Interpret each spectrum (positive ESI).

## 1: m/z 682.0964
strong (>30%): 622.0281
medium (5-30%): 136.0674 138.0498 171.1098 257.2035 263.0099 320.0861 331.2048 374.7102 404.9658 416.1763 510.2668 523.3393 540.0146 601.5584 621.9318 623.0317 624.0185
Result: Candidate ion formulas, none certain: C25H29N3NaO14S2+ 0.09. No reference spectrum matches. Elutes at 179 s.

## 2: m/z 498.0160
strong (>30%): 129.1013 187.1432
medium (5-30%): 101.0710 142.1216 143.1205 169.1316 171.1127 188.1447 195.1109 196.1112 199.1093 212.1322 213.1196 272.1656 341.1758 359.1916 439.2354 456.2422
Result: By mass alone: 101.0710 C4H9N2O+. Formula: undetermined. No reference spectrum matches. Elutes at 192 s.

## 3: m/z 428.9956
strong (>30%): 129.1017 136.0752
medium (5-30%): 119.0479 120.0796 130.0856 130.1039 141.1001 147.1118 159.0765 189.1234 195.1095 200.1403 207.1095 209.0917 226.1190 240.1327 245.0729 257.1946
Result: By mass alone: 147.1118 C6H15N2O2+, 136.0752 C8H10NO+, 129.1017 C6H13N2O+, 120.0796 C8H10N+. Often a marker: 136.0752 (tyrosine immonium); isomers are possible. Formula: undetermined. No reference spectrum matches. Elutes at 225 s.

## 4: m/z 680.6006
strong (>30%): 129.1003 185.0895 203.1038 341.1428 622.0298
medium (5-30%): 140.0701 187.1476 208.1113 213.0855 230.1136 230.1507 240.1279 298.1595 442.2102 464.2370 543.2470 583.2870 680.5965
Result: By mass alone: 140.0701 C7H10NO2+. Formula: undetermined. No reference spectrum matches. Elutes at 190 s.

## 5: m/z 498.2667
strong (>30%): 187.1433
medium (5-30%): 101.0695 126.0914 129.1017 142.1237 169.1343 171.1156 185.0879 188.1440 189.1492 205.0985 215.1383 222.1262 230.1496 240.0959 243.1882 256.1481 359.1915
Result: By mass alone: 171.1156 C13H15+, 129.1017 C6H13N2O+, 126.0914 C7H12NO+. Formula: undetermined. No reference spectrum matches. Elutes at 190 s.

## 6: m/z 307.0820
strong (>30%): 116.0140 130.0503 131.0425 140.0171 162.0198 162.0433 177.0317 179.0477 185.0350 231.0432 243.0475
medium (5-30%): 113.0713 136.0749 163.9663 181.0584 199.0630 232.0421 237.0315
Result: By mass alone: 113.0713 C5H9N2O+. Formula: undetermined. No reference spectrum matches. Elutes at 52 s.

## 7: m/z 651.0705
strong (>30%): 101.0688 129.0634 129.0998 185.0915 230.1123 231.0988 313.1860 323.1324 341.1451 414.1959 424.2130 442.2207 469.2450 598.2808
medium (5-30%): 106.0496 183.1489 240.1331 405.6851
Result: By mass alone: 106.0496 C3H8NO3+. Formula: undetermined. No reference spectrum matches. Elutes at 184 s.

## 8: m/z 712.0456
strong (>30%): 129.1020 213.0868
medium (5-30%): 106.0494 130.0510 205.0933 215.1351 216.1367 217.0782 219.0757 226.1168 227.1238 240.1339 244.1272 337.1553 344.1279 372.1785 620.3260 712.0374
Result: By mass alone: 129.1020 C6H13N2O+, 106.0494 C3H8NO3+. Formula: undetermined. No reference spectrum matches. Elutes at 228 s.

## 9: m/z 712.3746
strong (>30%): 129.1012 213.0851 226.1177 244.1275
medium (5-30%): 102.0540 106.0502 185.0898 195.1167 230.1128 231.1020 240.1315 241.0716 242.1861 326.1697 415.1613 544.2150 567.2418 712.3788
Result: By mass alone: 106.0502 C3H8NO3+, 102.0540 C4H8NO2+. Formula: undetermined. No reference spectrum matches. Elutes at 229 s.

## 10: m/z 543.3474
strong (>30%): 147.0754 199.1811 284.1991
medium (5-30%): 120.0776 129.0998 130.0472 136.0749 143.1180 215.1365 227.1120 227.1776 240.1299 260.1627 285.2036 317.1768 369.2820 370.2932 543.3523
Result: C25H47N6O7+; most likely C25H46N6O7 as [M+H]+. No structure assigned. This scan alone may not settle the call. Elutes at 226 s.

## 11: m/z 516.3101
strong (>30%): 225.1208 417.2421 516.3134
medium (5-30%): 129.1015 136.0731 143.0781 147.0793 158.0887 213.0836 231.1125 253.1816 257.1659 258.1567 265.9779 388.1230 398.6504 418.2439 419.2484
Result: Ion formula probably C22H42N7O7+. This scan alone may not settle the call. Elutes at 215 s.

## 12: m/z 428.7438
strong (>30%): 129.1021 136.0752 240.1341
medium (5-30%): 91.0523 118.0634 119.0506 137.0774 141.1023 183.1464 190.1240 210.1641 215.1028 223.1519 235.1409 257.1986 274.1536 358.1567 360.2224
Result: By mass alone: 141.1023 C7H13N2O+, 136.0752 C8H10NO+, 129.1021 C6H13N2O+. Often a marker: 136.0752 (tyrosine immonium); isomers are possible. Formula: undetermined. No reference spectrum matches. Elutes at 224 s.

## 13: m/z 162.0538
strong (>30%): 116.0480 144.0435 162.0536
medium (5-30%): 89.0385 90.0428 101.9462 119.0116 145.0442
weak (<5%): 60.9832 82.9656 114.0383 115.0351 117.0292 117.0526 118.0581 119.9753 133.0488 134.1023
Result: Losses from the precursor: H2O to 144.0435, CH2O2 to 116.0480. C9H8NO2+; most likely C9H7NO2 as [M+H]+. No structure assigned. Class: Quinolines and derivatives. This scan alone may not settle the call. Elutes at 169 s.
Structure candidates for C9H7NO2 [M+H]+, most likely first: 2,8-Quinolinediol, O=c1ccc2cccc(O)c2[nH]1: 0.12 | quinoline-2,6-diol, Oc1ccc2nc(O)ccc2c1: 0.04 | Quinoline-4,8-diol, Oc1ccnc2c(O)cccc12: 0.04 | not listed: 0.80

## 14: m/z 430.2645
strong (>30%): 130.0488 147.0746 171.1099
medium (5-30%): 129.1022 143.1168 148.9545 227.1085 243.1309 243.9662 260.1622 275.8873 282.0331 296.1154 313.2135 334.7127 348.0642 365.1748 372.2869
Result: By mass alone: 130.0488 C5H8NO3+, 129.1022 C6H13N2O+. Formula: undetermined. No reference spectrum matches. Elutes at 169 s.

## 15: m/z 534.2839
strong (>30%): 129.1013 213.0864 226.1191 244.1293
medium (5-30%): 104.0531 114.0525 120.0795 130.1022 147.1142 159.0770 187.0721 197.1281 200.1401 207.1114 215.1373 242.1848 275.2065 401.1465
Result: By mass alone: 120.0795 C8H10N+. Often a marker: 120.0795 (phenylalanine immonium); isomers are possible. Formula: undetermined. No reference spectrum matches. Elutes at 227 s.

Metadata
Sample origin: Mus musculus
Acquired on: maXis
Preparation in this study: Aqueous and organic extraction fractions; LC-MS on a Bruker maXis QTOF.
Run details: extract: aqueous
Study: Mouse dataset
Repository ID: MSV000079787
